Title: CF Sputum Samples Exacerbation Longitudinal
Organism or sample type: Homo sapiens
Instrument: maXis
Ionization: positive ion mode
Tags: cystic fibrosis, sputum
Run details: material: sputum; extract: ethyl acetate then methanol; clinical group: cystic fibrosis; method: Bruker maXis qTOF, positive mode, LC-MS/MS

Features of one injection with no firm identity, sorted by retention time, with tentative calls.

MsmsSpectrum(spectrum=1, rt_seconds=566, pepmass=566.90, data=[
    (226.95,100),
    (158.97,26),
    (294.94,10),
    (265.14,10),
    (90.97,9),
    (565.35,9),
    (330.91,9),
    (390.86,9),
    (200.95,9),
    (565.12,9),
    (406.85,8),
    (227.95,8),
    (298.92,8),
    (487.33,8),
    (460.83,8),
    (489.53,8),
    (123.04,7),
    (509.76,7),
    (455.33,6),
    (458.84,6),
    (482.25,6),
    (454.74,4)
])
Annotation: Reads as inorganic or metal-containing ion.

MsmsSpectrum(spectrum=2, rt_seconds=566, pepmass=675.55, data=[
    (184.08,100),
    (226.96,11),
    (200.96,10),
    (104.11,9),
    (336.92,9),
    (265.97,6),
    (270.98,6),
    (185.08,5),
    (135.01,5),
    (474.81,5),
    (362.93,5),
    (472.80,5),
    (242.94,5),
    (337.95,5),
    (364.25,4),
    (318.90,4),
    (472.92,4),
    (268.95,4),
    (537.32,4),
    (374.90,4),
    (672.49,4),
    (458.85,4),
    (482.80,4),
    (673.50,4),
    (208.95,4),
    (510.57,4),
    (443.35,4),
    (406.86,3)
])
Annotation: C37H76N2O6P+; most likely C37H75N2O6P as [M+H]+. No structure assigned. Class: Sphingolipids.

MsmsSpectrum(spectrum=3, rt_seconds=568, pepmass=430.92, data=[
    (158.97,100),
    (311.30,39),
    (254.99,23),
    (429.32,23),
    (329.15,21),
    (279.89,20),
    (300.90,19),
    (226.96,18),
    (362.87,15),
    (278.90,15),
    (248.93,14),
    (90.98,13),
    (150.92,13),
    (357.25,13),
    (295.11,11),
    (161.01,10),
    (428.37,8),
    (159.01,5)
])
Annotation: Reads as inorganic or metal-containing ion. This scan alone may not settle the call.

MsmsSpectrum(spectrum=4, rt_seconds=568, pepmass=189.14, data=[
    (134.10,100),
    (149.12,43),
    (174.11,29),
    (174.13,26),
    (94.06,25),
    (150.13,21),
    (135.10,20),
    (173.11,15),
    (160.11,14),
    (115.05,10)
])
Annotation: Ion formula probably C12H17N2+. This scan alone may not settle the call.

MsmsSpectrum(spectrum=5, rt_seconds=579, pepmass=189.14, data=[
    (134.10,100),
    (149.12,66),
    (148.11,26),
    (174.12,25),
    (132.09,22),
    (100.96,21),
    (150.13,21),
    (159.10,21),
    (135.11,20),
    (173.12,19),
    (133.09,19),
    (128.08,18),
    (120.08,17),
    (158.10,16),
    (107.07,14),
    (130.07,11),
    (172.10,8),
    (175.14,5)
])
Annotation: Ion formula probably C12H17N2+. This scan alone may not settle the call.

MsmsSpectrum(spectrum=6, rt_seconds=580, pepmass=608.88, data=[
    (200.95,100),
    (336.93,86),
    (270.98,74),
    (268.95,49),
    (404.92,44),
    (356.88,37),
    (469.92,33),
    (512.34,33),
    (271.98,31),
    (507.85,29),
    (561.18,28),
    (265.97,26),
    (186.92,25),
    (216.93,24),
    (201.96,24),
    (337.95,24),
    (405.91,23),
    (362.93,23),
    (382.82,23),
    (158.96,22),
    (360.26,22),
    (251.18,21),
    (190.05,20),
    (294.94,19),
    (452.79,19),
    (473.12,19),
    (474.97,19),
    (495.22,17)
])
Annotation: Reads as inorganic or metal-containing ion.

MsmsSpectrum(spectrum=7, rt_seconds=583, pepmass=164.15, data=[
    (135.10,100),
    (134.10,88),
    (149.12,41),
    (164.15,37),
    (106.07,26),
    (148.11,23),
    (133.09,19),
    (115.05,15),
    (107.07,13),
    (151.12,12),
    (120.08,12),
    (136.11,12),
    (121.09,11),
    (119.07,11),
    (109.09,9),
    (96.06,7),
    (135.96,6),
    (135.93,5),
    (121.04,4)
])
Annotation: C11H18N+; most likely C11H17N as [M+H]+. No structure assigned.

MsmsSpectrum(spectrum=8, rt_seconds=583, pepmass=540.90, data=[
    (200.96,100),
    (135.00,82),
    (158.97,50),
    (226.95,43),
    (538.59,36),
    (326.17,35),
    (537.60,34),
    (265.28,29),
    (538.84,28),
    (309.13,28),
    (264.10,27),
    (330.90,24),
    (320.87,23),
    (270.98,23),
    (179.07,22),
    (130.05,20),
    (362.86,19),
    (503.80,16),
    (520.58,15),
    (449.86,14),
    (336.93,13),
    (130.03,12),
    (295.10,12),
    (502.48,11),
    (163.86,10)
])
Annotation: Reads as inorganic or metal-containing ion.

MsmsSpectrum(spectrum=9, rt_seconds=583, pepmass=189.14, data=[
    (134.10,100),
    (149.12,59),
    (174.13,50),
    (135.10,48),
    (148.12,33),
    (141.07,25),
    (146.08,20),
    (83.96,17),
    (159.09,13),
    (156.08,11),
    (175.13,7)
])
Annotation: Ion formula C12H17N2+; adduct and structure open. This scan alone may not settle the call.

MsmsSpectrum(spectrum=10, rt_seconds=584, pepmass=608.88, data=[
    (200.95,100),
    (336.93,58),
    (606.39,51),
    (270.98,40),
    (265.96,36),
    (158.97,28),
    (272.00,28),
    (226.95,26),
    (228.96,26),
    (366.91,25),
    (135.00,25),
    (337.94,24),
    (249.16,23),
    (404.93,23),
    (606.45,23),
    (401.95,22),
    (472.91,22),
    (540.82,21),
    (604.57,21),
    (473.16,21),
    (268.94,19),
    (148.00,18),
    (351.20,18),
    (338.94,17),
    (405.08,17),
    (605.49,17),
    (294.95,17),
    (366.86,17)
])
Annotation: Reads as inorganic or metal-containing ion.

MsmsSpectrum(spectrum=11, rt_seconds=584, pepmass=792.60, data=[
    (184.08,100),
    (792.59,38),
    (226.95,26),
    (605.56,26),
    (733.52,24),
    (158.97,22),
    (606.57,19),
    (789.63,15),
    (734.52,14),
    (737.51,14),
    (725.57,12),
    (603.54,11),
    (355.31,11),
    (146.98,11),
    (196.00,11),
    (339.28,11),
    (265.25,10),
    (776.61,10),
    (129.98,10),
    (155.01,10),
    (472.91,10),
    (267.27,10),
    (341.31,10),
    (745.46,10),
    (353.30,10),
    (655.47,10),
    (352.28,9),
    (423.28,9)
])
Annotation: A weak lead: PC O-38:6, C46H82NO7P, [M+H]+. This scan alone may not settle the call.

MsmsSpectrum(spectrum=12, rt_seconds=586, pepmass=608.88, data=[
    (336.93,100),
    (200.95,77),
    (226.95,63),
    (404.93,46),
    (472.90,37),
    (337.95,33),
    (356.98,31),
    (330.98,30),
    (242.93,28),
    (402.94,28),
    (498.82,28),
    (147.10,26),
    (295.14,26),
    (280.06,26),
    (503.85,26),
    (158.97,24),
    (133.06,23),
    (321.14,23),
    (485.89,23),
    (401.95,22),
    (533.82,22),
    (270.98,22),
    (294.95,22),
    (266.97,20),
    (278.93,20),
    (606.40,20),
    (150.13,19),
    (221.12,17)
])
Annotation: Reads as inorganic or metal-containing ion.

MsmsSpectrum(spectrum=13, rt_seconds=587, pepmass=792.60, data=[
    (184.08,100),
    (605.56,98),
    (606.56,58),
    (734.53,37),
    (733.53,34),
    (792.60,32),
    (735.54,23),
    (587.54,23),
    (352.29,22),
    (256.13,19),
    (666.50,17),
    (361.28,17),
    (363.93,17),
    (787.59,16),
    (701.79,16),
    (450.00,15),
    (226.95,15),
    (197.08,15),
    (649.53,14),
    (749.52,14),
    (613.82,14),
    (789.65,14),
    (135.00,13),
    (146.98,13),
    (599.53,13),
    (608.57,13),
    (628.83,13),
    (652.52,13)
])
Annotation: Ion formula probably C46H83NO7P+. This scan alone may not settle the call.

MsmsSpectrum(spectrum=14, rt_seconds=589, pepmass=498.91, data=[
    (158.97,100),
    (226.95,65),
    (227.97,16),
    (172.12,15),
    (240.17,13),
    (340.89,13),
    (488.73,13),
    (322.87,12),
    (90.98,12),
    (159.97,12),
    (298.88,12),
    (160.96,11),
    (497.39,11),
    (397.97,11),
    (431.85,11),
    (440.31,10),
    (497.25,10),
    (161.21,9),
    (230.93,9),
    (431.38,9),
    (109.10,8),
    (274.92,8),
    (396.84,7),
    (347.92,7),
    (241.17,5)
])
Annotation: Reads as inorganic or metal-containing ion.

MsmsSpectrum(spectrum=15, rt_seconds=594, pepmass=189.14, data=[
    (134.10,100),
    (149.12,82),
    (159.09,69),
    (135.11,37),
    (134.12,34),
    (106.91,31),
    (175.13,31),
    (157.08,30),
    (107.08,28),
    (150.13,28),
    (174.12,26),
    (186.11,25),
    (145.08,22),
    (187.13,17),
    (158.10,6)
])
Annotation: Ion formula probably C12H17N2+. This scan alone may not settle the call.

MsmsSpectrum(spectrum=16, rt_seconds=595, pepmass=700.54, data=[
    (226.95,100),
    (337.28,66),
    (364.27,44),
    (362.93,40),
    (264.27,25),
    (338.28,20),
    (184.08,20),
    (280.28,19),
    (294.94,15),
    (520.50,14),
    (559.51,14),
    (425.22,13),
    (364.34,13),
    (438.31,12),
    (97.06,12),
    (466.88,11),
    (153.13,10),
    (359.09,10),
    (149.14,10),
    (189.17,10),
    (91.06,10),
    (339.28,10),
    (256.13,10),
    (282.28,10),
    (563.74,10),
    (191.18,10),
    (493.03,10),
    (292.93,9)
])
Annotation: Ion formula probably C39H75NO7P+. This scan alone may not settle the call.

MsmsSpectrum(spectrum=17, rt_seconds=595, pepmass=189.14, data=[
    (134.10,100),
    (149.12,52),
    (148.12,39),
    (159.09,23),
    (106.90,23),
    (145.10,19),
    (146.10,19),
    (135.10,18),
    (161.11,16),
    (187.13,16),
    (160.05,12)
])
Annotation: Ion formula probably C12H17N2+. This scan alone may not settle the call.

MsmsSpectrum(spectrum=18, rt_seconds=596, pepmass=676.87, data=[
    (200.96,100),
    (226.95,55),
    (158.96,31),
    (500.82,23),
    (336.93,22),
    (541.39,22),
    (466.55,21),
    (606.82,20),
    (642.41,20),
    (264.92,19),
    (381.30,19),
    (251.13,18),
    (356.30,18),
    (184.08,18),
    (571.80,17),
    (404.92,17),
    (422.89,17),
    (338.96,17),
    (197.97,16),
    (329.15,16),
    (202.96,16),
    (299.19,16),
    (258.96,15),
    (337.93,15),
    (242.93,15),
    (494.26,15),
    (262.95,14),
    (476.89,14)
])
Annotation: Reads as inorganic or metal-containing ion.

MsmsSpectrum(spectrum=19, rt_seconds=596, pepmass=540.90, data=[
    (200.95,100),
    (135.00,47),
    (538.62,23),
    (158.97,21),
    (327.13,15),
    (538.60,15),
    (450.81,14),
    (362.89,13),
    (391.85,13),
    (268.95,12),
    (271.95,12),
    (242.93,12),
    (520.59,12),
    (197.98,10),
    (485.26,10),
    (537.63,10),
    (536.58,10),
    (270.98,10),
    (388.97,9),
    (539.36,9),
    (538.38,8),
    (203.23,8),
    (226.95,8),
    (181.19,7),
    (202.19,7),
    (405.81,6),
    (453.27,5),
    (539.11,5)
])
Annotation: Reads as inorganic or metal-containing ion.
